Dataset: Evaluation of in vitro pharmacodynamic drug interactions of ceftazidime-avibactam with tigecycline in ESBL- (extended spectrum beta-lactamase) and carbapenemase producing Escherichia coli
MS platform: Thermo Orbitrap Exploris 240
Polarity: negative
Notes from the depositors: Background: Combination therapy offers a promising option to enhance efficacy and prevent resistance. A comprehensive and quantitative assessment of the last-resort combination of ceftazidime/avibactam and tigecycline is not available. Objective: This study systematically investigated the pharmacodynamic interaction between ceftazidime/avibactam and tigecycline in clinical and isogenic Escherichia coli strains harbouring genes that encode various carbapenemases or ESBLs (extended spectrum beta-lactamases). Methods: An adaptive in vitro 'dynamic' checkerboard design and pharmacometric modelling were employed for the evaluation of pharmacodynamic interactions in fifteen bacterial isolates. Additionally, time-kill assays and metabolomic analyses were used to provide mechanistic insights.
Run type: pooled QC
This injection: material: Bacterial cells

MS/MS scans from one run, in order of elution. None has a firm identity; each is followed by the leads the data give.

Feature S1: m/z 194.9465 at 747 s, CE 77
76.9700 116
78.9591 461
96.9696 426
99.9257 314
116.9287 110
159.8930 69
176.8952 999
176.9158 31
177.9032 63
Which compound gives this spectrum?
Likely inorganic or metal-containing ion. Estimated probability 0.80. The spectrum may be mixed.

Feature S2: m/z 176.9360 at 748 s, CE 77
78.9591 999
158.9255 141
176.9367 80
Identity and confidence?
Neutral losses: H2O to 158.9255, H3PO4 to 78.9591. No confident formula. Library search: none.

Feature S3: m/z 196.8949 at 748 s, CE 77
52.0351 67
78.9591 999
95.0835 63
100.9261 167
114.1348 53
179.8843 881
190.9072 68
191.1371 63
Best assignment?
Likely inorganic or metal-containing ion. Estimated probability 0.80.

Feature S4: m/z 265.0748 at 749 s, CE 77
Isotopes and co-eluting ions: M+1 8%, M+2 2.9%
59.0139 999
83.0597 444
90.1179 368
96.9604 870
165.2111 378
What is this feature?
Ion formula probably C10H17O6S-. Estimated probability 0.71.
Peak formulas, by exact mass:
  m/z 59.0139 C2H3O2-
  m/z 96.9604 HO4S-

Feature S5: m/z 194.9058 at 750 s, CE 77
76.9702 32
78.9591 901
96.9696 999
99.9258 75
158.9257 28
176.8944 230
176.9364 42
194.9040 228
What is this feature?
Likely inorganic or metal-containing ion. Estimated probability 0.80. The spectrum may be mixed.

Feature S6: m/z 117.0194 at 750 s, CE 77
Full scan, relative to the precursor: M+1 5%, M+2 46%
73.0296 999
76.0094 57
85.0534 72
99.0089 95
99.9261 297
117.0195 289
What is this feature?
Tentatively Succinic acid, O=C(O)CCC(=O)O (C4H6O4, [M-H]-). Estimated probability 0.60.
Peak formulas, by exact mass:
  m/z 73.0296 C3H5O2- (loss of CO2)
  m/z 99.0089 C4H3O3- (loss of H2O)
  m/z 117.0195 precursor
Chance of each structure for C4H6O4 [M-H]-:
  Succinic acid, O=C(O)CCC(=O)O (60%)
  something else (40%)

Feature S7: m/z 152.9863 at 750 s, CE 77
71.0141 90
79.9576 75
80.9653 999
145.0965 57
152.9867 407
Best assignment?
Tentatively 3-Sulfopropanoic acid, O=C(O)CCS(=O)(=O)O (C3H6O5S, [M-H]-). Estimated probability 0.58.
Peak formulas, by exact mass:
  m/z 71.0141 C3H3O2- (loss of H2O3S)
  m/z 80.9653 HO3S- (loss of C3H4O2)
  m/z 152.9867 precursor
Chance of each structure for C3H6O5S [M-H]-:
  3-Sulfopropanoic acid, O=C(O)CCS(=O)(=O)O (58%)
  3-hydroxy-2-oxopropane-1-sulfonic acid, O=C(CO)CS(=O)(=O)O (5%)
  something else (37%)

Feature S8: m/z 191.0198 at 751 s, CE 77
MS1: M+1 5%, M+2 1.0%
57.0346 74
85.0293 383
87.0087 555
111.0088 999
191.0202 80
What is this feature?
Tentatively Citric acid, O=C(O)CC(O)(CC(=O)O)C(=O)O (C6H8O7, [M-H]-). Estimated probability 0.52.
Peak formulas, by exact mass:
  m/z 57.0346 C3H5O-
  m/z 85.0293 C4H5O2-
  m/z 87.0087 C3H3O3-
  m/z 111.0088 C5H3O3- (loss of CH4O4)
  m/z 191.0202 precursor
Chance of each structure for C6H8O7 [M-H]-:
  Citric acid, O=C(O)CC(O)(CC(=O)O)C(=O)O (52%)
  something else (48%)

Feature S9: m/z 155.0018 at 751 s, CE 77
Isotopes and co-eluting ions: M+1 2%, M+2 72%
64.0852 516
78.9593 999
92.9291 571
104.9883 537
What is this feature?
Ion formula probably C3H7O5S-. A better scan would help confirm this. Much of the strong signal is not assigned to this ion.

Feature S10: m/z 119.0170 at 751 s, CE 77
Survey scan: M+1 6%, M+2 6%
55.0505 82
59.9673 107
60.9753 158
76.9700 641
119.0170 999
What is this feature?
Ion formula probably C4H7O2S-. Estimated probability 0.51.
Peak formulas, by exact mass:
  m/z 60.9753 CHOS- (loss of C3H6O)
  m/z 76.9700 CHO2S- (loss of C3H6)
  m/z 119.0170 precursor

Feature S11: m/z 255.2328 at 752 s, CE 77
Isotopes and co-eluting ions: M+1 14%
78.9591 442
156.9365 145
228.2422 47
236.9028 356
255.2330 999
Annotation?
Ion formula probably C16H31O2-.

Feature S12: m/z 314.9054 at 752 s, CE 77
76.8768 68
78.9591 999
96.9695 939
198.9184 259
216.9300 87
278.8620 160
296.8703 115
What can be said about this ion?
Likely inorganic or metal-containing ion. Estimated probability 0.80.

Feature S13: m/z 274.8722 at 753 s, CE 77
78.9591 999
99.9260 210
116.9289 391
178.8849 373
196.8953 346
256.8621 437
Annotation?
Likely inorganic or metal-containing ion. Estimated probability 0.80.

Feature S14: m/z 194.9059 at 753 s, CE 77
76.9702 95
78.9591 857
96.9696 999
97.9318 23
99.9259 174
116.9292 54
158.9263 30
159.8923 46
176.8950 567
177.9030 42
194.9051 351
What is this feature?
Likely inorganic or metal-containing ion. Estimated probability 0.80. The spectrum may be mixed.

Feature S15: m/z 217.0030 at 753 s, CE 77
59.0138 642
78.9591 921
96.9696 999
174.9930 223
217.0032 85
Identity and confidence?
Likely inorganic or metal-containing ion. A better scan would help confirm this. Estimated probability 0.78. The spectrum may be mixed.

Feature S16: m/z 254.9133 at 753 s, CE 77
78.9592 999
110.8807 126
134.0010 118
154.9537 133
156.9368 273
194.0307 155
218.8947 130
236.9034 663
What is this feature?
Likely inorganic or metal-containing ion. Estimated probability 0.80. The spectrum may be mixed.

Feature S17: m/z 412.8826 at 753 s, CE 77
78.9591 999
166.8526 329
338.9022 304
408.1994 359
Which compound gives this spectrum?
Likely inorganic or metal-containing ion. Estimated probability 0.65.

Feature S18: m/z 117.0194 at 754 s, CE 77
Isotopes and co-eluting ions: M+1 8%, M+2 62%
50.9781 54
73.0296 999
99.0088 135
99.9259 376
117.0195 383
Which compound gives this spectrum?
Tentatively Succinic acid, O=C(O)CCC(=O)O (C4H6O4, [M-H]-). Estimated probability 0.60.
Peak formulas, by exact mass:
  m/z 73.0296 C3H5O2- (loss of CO2)
  m/z 99.0088 C4H3O3- (loss of H2O)
  m/z 117.0195 precursor
Chance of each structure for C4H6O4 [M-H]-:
  Succinic acid, O=C(O)CCC(=O)O (60%)
  something else (40%)

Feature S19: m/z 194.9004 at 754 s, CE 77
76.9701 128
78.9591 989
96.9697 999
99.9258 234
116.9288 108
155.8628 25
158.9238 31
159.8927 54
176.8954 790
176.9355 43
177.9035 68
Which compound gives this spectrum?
Likely inorganic or metal-containing ion. Estimated probability 0.80. The spectrum may be mixed.

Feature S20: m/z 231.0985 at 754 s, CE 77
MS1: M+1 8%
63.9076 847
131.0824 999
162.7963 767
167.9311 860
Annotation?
Likely formula C9H16N2O5 ([M-H]-, ion C9H15N2O5-). Much of the strong signal is not assigned to this ion.

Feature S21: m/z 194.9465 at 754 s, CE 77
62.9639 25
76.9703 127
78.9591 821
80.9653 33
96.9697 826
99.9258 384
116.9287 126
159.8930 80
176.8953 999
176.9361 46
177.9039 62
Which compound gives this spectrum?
Likely inorganic or metal-containing ion. Estimated probability 0.80.

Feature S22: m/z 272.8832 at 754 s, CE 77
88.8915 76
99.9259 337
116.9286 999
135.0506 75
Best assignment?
Likely inorganic or metal-containing ion. Estimated probability 0.65.

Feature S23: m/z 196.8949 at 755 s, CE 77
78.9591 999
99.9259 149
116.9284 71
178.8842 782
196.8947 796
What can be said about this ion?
Likely inorganic or metal-containing ion. Estimated probability 0.80.

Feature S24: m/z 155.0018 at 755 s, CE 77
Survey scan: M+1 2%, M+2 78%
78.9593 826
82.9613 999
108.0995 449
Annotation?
Ion formula probably C3H7O5S-. A better scan would help confirm this. Much of the strong signal is not assigned to this ion.

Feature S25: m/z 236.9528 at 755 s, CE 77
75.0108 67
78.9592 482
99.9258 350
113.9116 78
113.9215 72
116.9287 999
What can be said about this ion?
Likely inorganic or metal-containing ion. A better scan would help confirm this. Estimated probability 0.78.

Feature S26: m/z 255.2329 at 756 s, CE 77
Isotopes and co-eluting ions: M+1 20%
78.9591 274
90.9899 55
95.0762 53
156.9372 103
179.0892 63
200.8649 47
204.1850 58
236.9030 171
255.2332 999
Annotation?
Ion formula probably C16H31O2-.

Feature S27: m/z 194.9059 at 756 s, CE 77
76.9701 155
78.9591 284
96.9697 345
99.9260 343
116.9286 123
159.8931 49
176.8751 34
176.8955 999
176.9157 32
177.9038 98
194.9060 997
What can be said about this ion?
Likely inorganic or metal-containing ion. Estimated probability 0.80.

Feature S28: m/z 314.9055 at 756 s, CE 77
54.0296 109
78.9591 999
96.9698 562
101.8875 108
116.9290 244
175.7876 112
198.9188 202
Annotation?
Likely inorganic or metal-containing ion. Estimated probability 0.80.

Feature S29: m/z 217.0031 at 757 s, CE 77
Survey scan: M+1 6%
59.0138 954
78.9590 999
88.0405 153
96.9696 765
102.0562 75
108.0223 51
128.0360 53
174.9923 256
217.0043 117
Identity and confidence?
Likely inorganic or metal-containing ion. A better scan would help confirm this. Estimated probability 0.78.
